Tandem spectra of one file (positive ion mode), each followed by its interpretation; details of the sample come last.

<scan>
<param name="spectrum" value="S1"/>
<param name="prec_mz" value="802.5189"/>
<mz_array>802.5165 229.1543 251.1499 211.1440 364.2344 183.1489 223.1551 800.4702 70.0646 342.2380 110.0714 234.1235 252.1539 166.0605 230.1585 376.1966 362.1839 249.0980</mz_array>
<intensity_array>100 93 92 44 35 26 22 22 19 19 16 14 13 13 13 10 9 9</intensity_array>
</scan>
Tentative composition C40H68N9O8+. Estimated probability 0.70. tR 5.8 min.
Chance of each structure for C40H67N9O8 [M+H]+: 0.41 CC(C)CC(N)C(=O)NC(Cc1cnc[nH]1)C(=O)NC(CC(C)C)C(=O)N1CCCC1C(=O)NC(CC(C)C)C(=O)N1CCCC1C(=O)NC(CC(C)C)C(=O)O; 0.03 CC(C)CC(NC(=O)C(CC(C)C)NC(=O)C1CCCN1C(=O)C(CC(C)C)NC(=O)C1CCCN1C(=O)C(CC(C)C)NC(=O)C(N)Cc1cnc[nH]1)C(=O)O; 0.56 other
Assigned peaks: m/z 70.0646 C4H8N+; m/z 110.0714 C5H8N3+; m/z 166.0605 C7H8N3O2+; m/z 211.1440 C11H19N2O2+; m/z 223.1551 C11H19N4O+; m/z 229.1543 C11H21N2O3+; m/z 234.1235 C12H16N3O2+; m/z 249.0980 C11H13N4O3+; m/z 251.1499 C12H19N4O2+; m/z 342.2380 C17H32N3O4+; m/z 362.1839 C18H20N9+; m/z 364.2344 C18H30N5O3+; m/z 802.5165 C40H68N9O8+ (precursor)

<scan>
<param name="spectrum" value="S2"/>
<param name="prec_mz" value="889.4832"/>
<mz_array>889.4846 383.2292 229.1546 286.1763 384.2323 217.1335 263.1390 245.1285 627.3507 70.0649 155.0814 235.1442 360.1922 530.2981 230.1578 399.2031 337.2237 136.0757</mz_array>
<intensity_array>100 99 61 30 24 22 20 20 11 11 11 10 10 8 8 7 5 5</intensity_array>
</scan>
Tentatively CCC(C)C(NC(=O)C1CCCN1C(=O)CNC(=O)C1CCCN1C(=O)C(Cc1ccccc1)NC(=O)C1CCCN1C(=O)C(Cc1ccc(O)cc1)NC(=O)C(N)C(C)C)C(=O)O or a related isomer (C46H64N8O10, [M+H]+). Estimated probability 0.51. tR 5.8 min.
Chance of each structure for C46H64N8O10 [M+H]+: 0.38 CCC(C)C(NC(=O)C1CCCN1C(=O)CNC(=O)C1CCCN1C(=O)C(Cc1ccccc1)NC(=O)C1CCCN1C(=O)C(Cc1ccc(O)cc1)NC(=O)C(N)C(C)C)C(=O)O; 0.62 other
Assigned peaks: m/z 70.0649 C4H8N+; m/z 136.0757 C8H10NO+; m/z 155.0814 C7H11N2O2+; m/z 217.1335 C13H17N2O+; m/z 229.1546 C11H21N2O3+; m/z 235.1442 C13H19N2O2+; m/z 245.1285 C14H17N2O2+; m/z 263.1390 C14H19N2O3+; m/z 337.2237 C17H29N4O3+; m/z 889.4846 C46H65N8O10+ (precursor)

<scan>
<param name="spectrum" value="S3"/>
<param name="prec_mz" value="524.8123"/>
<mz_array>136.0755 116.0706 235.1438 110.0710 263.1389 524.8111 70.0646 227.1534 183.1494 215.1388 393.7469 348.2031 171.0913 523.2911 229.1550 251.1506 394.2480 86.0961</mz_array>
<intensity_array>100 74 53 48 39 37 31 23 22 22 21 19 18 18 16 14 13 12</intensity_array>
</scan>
By mass alone: 171.0913 C11H11N2+, 136.0755 C8H10NO+, 116.0706 C5H10NO2+, 110.0710 C5H8N3+, 86.0961 C5H12N+, 70.0646 C4H8N+. tR 5.8 min.

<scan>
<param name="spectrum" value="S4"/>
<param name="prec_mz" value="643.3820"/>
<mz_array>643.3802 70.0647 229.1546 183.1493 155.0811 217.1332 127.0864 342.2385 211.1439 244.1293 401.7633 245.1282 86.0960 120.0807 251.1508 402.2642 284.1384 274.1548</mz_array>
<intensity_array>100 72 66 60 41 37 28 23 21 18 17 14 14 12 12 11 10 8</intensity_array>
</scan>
Tentatively CCC(C)C(NC(=O)C1CCCN1C(=O)C(Cc1ccccc1)NC(=O)C1CCCN1C(=O)CN)C(=O)NC(CC(C)C)C(=O)O or a related isomer (C33H50N6O7, [M+H]+). Class: Polypeptides. Estimated probability 0.51. tR 5.8 min.
Chance of each structure for C33H50N6O7 [M+H]+: 0.20 CCC(C)C(NC(=O)C(NC(=O)C1CCCN1C(=O)C(Cc1ccccc1)NC(=O)C1CCCN1C(=O)CN)C(C)CC)C(=O)O; 0.08 CCC(C)C(NC(=O)C1CCCN1C(=O)C(Cc1ccccc1)NC(=O)C1CCCN1C(=O)CN)C(=O)NC(CC(C)C)C(=O)O; 0.72 other
Assigned peaks: m/z 70.0647 C4H8N+; m/z 86.0960 C5H12N+; m/z 127.0864 C6H11N2O+; m/z 155.0811 C7H11N2O2+; m/z 211.1439 C11H19N2O2+; m/z 217.1332 C13H17N2O+; m/z 229.1546 C11H21N2O3+; m/z 244.1293 C10H18N3O4+; m/z 245.1282 C14H17N2O2+; m/z 251.1508 C12H19N4O2+; m/z 274.1548 C15H20N3O2+; m/z 284.1384 C16H18N3O2+; m/z 342.2385 C17H32N3O4+; m/z 643.3802 C33H51N6O7+ (precursor)

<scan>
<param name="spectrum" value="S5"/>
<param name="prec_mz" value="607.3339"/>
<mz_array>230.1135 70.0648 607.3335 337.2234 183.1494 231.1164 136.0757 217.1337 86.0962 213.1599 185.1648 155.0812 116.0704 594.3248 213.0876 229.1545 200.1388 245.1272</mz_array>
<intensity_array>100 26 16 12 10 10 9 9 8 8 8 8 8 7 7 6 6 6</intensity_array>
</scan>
By mass alone: 155.0812 C7H11N2O2+, 136.0757 C8H10NO+, 116.0704 C5H10NO2+, 86.0962 C5H12N+, 70.0648 C4H8N+. Candidate ion formulas, none certain: C30H47N4O9+, score 0.25. tR 5.8 min.

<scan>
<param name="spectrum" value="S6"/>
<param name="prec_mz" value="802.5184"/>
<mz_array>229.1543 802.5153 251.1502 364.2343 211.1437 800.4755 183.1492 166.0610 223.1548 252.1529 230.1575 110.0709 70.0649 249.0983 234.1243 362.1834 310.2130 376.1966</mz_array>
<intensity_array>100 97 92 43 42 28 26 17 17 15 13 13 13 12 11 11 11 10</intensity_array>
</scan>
Tentative composition C40H68N9O8+. Estimated probability 0.70. tR 5.8 min.
Chance of each structure for C40H67N9O8 [M+H]+: 0.41 CC(C)CC(N)C(=O)NC(Cc1cnc[nH]1)C(=O)NC(CC(C)C)C(=O)N1CCCC1C(=O)NC(CC(C)C)C(=O)N1CCCC1C(=O)NC(CC(C)C)C(=O)O; 0.03 CC(C)CC(NC(=O)C(CC(C)C)NC(=O)C1CCCN1C(=O)C(CC(C)C)NC(=O)C1CCCN1C(=O)C(CC(C)C)NC(=O)C(N)Cc1cnc[nH]1)C(=O)O; 0.56 other
Assigned peaks: m/z 70.0649 C4H8N+; m/z 110.0709 C5H8N3+; m/z 166.0610 C7H8N3O2+; m/z 211.1437 C11H19N2O2+; m/z 229.1543 C11H21N2O3+; m/z 234.1243 C12H16N3O2+; m/z 249.0983 C11H13N4O3+; m/z 251.1502 C12H19N4O2+; m/z 310.2130 C16H28N3O3+; m/z 362.1834 C18H20N9+; m/z 364.2343 C18H30N5O3+; m/z 802.5153 C40H68N9O8+ (precursor)

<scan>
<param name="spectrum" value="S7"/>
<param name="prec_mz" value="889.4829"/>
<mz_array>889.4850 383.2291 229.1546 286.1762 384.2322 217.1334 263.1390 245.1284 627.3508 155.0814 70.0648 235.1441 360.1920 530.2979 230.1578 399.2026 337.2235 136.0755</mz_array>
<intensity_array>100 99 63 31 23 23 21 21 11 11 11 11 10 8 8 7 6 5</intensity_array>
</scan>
Tentatively CCC(C)C(NC(=O)C1CCCN1C(=O)CNC(=O)C1CCCN1C(=O)C(Cc1ccccc1)NC(=O)C1CCCN1C(=O)C(Cc1ccc(O)cc1)NC(=O)C(N)C(C)C)C(=O)O or a related isomer (C46H64N8O10, [M+H]+). Estimated probability 0.51. tR 5.8 min.
Chance of each structure for C46H64N8O10 [M+H]+: 0.38 CCC(C)C(NC(=O)C1CCCN1C(=O)CNC(=O)C1CCCN1C(=O)C(Cc1ccccc1)NC(=O)C1CCCN1C(=O)C(Cc1ccc(O)cc1)NC(=O)C(N)C(C)C)C(=O)O; 0.62 other
Assigned peaks: m/z 70.0648 C4H8N+; m/z 136.0755 C8H10NO+; m/z 155.0814 C7H11N2O2+; m/z 217.1334 C13H17N2O+; m/z 229.1546 C11H21N2O3+; m/z 235.1441 C13H19N2O2+; m/z 245.1284 C14H17N2O2+; m/z 263.1390 C14H19N2O3+; m/z 337.2235 C17H29N4O3+; m/z 530.2979 C27H40N5O6+; m/z 889.4850 C46H65N8O10+ (precursor)

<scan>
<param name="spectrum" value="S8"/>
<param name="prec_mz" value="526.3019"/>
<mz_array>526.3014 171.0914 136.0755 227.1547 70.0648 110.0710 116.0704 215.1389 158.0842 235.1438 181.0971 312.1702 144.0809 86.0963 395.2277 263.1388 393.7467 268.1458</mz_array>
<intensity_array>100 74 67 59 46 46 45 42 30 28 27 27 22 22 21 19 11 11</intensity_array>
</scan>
Tentative composition C28H40N5O5+. Another ion of the same compound would help confirm this. Estimated probability 0.51. tR 5.9 min.
Assigned peaks: m/z 70.0648 C4H8N+; m/z 86.0963 C5H12N+; m/z 110.0710 C5H8N3+; m/z 116.0704 C5H10NO2+; m/z 136.0755 C8H10NO+; m/z 144.0809 C10H10N+; m/z 158.0842 C10H10N2+•; m/z 171.0914 C11H11N2+; m/z 181.0971 C9H13N2O2+; m/z 215.1389 C10H19N2O3+; m/z 227.1547 C15H19N2+; m/z 235.1438 C13H19N2O2+; m/z 263.1388 C14H19N2O3+; m/z 268.1458 C18H20O2+•; m/z 312.1702 C18H22N3O2+; m/z 395.2277 C19H31N4O5+; m/z 526.3014 C28H40N5O5+ (precursor)

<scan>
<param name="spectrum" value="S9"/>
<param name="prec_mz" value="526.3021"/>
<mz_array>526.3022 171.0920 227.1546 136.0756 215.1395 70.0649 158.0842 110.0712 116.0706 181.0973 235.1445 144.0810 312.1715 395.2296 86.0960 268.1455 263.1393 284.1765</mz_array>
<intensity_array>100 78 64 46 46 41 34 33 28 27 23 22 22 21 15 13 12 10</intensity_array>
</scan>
By mass alone: 171.0920 C11H11N2+, 144.0810 C10H10N+, 136.0756 C8H10NO+, 116.0706 C5H10NO2+, 110.0712 C5H8N3+, 86.0960 C5H12N+, 70.0649 C4H8N+. Candidate ion formulas, none certain: C28H40N5O5+, score 0.12. tR 5.9 min.

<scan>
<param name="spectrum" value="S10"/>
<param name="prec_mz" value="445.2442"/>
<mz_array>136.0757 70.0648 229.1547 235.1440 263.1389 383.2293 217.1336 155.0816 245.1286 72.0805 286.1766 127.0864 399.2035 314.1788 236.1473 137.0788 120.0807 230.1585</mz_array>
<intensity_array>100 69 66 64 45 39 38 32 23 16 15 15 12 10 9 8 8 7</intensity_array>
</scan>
By mass alone: 155.0816 C7H11N2O2+, 136.0757 C8H10NO+, 127.0864 C6H11N2O+, 72.0805 C4H10N+, 70.0648 C4H8N+. Candidate ion formulas, none certain: C23H33N4O5+, score 0.32. tR 5.9 min.

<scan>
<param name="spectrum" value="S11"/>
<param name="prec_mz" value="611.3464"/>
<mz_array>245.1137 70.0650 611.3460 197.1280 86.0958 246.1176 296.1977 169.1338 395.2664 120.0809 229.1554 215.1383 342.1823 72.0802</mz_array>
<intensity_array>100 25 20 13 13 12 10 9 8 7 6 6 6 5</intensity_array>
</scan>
By mass alone: 169.1338 C9H17N2O+, 86.0958 C5H12N+, 72.0802 C4H10N+, 70.0650 C4H8N+. tR 5.9 min.

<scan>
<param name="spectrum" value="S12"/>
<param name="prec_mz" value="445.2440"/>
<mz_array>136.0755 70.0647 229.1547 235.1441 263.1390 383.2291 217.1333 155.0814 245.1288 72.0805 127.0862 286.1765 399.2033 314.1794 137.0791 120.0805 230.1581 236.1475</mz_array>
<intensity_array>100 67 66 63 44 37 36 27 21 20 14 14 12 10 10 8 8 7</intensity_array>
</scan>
By mass alone: 155.0814 C7H11N2O2+, 136.0755 C8H10NO+, 127.0862 C6H11N2O+, 72.0805 C4H10N+, 70.0647 C4H8N+. Candidate ion formulas, none certain: C23H33N4O5+, score 0.30. tR 5.9 min.

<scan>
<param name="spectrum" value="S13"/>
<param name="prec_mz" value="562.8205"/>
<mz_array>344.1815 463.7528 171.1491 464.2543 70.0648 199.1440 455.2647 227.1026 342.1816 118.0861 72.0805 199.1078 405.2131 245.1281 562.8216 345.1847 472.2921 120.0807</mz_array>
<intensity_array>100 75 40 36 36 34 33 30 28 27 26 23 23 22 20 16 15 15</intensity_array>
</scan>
By mass alone: 171.1491 C9H19N2O+, 118.0861 C5H12NO2+, 72.0805 C4H10N+, 70.0648 C4H8N+. tR 6.0 min.

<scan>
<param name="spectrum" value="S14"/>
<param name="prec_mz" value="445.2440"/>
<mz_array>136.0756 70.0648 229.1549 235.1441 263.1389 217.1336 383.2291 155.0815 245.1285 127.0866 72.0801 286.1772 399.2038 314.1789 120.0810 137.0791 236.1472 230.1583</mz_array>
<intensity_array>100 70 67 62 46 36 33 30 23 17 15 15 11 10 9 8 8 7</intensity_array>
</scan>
By mass alone: 155.0815 C7H11N2O2+, 136.0756 C8H10NO+, 127.0866 C6H11N2O+, 72.0801 C4H10N+, 70.0648 C4H8N+. Candidate ion formulas, none certain: C23H33N4O5+, score 0.36. tR 6.0 min.

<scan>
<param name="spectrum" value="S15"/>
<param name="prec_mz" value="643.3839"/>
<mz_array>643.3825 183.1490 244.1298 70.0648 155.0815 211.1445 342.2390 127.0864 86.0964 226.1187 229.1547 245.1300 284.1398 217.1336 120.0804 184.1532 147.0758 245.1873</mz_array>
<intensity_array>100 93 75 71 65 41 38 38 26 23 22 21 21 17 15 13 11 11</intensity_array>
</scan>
Tentatively CCC(C)C(NC(=O)C1CCCN1C(=O)C(Cc1ccccc1)NC(=O)C1CCCN1C(=O)CN)C(=O)NC(CC(C)C)C(=O)O or a related isomer (C33H50N6O7, [M+H]+). Estimated probability 0.51. tR 6.0 min.
Chance of each structure for C33H50N6O7 [M+H]+: 0.20 CCC(C)C(NC(=O)C(NC(=O)C1CCCN1C(=O)C(Cc1ccccc1)NC(=O)C1CCCN1C(=O)CN)C(C)CC)C(=O)O; 0.08 CCC(C)C(NC(=O)C1CCCN1C(=O)C(Cc1ccccc1)NC(=O)C1CCCN1C(=O)CN)C(=O)NC(CC(C)C)C(=O)O; 0.72 other
Assigned peaks: m/z 70.0648 C4H8N+; m/z 86.0964 C5H12N+; m/z 127.0864 C6H11N2O+; m/z 147.0758 C5H11N2O3+; m/z 155.0815 C7H11N2O2+; m/z 211.1445 C11H19N2O2+; m/z 217.1336 C13H17N2O+; m/z 226.1187 C10H16N3O3+; m/z 229.1547 C11H21N2O3+; m/z 244.1298 C10H18N3O4+; m/z 284.1398 C16H18N3O2+; m/z 342.2390 C17H32N3O4+; m/z 643.3825 C33H51N6O7+ (precursor)

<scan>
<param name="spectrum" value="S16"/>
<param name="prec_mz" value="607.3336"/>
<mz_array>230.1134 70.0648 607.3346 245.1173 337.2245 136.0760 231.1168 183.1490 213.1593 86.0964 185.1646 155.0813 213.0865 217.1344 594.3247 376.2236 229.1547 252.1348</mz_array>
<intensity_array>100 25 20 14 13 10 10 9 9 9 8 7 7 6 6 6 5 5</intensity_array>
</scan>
By mass alone: 155.0813 C7H11N2O2+, 136.0760 C8H10NO+, 86.0964 C5H12N+, 70.0648 C4H8N+. Candidate ion formulas, none certain: C30H47N4O9+, score 0.14. tR 6.0 min.

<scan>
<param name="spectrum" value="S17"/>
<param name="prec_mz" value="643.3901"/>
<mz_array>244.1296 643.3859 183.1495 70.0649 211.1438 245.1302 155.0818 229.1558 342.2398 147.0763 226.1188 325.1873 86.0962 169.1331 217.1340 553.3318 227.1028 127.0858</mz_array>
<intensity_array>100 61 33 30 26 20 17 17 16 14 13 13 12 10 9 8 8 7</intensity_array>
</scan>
By mass alone: 169.1331 C9H17N2O+, 155.0818 C7H11N2O2+, 147.0763 C5H11N2O3+, 86.0962 C5H12N+, 70.0649 C4H8N+. tR 6.0 min.

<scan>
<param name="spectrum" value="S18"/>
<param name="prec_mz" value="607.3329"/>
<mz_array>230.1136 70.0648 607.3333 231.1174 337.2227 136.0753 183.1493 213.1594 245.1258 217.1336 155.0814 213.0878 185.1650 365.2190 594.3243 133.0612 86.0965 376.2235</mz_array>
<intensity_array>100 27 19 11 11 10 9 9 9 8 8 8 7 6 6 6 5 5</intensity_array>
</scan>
By mass alone: 155.0814 C7H11N2O2+, 136.0753 C8H10NO+, 86.0965 C5H12N+, 70.0648 C4H8N+. Candidate ion formulas, none certain: C30H47N4O9+, score 0.09. tR 6.0 min.

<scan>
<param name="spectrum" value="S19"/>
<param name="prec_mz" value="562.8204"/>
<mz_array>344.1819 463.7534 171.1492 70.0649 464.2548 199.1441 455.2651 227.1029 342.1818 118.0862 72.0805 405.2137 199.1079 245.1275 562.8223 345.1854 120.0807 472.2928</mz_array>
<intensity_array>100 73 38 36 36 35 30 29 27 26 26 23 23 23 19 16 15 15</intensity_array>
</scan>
By mass alone: 171.1492 C9H19N2O+, 118.0862 C5H12NO2+, 72.0805 C4H10N+, 70.0649 C4H8N+. tR 6.0 min.

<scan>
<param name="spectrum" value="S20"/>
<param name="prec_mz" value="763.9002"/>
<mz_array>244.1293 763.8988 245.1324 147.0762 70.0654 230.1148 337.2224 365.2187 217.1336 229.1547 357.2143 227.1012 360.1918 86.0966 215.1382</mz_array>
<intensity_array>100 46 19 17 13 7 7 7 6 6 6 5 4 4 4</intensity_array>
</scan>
By mass alone: 147.0762 C5H11N2O3+, 70.0654 C4H8N+. tR 6.0 min.

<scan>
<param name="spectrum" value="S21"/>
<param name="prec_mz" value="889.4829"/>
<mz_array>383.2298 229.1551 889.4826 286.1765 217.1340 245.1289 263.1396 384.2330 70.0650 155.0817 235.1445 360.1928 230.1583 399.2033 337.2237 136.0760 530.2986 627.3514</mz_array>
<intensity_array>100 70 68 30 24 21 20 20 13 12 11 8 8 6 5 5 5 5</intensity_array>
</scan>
Tentatively CCC(C)C(NC(=O)C1CCCN1C(=O)CNC(=O)C1CCCN1C(=O)C(Cc1ccccc1)NC(=O)C1CCCN1C(=O)C(Cc1ccc(O)cc1)NC(=O)C(N)C(C)C)C(=O)O or a related isomer (C46H64N8O10, [M+H]+). Class: Carboxylic acids and derivatives. Estimated probability 0.51. tR 6.0 min.
Chance of each structure for C46H64N8O10 [M+H]+: 0.38 CCC(C)C(NC(=O)C1CCCN1C(=O)CNC(=O)C1CCCN1C(=O)C(Cc1ccccc1)NC(=O)C1CCCN1C(=O)C(Cc1ccc(O)cc1)NC(=O)C(N)C(C)C)C(=O)O; 0.62 other
Assigned peaks: m/z 70.0650 C4H8N+; m/z 136.0760 C8H10NO+; m/z 155.0817 C7H11N2O2+; m/z 217.1340 C13H17N2O+; m/z 229.1551 C11H21N2O3+; m/z 235.1445 C13H19N2O2+; m/z 245.1289 C14H17N2O2+; m/z 263.1396 C14H19N2O3+; m/z 337.2237 C17H29N4O3+; m/z 889.4826 C46H65N8O10+ (precursor)

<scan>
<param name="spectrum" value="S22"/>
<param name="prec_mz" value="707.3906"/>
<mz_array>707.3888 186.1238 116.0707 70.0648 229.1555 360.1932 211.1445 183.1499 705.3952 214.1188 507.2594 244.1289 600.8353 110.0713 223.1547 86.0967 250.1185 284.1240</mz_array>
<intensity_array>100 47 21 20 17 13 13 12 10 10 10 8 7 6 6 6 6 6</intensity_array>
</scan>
By mass alone: 116.0707 C5H10NO2+, 110.0713 C5H8N3+, 86.0967 C5H12N+, 70.0648 C4H8N+. tR 6.1 min.

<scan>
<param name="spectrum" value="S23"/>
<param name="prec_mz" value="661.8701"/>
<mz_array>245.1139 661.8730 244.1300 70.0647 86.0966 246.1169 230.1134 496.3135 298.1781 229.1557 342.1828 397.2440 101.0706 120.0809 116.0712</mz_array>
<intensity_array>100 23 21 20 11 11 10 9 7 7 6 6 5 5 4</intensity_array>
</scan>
By mass alone: 86.0966 C5H12N+, 70.0647 C4H8N+. tR 6.1 min.

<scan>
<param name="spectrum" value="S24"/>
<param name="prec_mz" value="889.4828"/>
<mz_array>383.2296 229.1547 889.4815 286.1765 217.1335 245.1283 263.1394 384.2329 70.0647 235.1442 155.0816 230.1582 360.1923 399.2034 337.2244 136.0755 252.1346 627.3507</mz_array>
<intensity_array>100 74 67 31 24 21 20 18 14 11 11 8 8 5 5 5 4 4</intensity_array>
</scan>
Tentatively CCC(C)C(NC(=O)C1CCCN1C(=O)CNC(=O)C1CCCN1C(=O)C(Cc1ccccc1)NC(=O)C1CCCN1C(=O)C(Cc1ccc(O)cc1)NC(=O)C(N)C(C)C)C(=O)O or a related isomer (C46H64N8O10, [M+H]+). Estimated probability 0.51. tR 6.1 min.
Chance of each structure for C46H64N8O10 [M+H]+: 0.38 CCC(C)C(NC(=O)C1CCCN1C(=O)CNC(=O)C1CCCN1C(=O)C(Cc1ccccc1)NC(=O)C1CCCN1C(=O)C(Cc1ccc(O)cc1)NC(=O)C(N)C(C)C)C(=O)O; 0.62 other
Assigned peaks: m/z 70.0647 C4H8N+; m/z 136.0755 C8H10NO+; m/z 155.0816 C7H11N2O2+; m/z 217.1335 C13H17N2O+; m/z 229.1547 C11H21N2O3+; m/z 235.1442 C13H19N2O2+; m/z 245.1283 C14H17N2O2+; m/z 252.1346 C12H18N3O3+; m/z 263.1394 C14H19N2O3+; m/z 889.4815 C46H65N8O10+ (precursor)

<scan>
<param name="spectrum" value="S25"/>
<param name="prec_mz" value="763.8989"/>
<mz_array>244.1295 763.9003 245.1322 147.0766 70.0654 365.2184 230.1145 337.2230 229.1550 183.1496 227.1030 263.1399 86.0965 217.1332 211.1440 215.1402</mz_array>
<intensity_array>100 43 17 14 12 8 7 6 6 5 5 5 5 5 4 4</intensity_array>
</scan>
By mass alone: 147.0766 C5H11N2O3+, 70.0654 C4H8N+. tR 6.1 min.

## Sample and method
Species: Burkholderia
Mass spectrometer: impact
Extract: solid-phase extraction
Time: 48 h
Medium: LB
Data set: Burkholderia trimethoprim LB
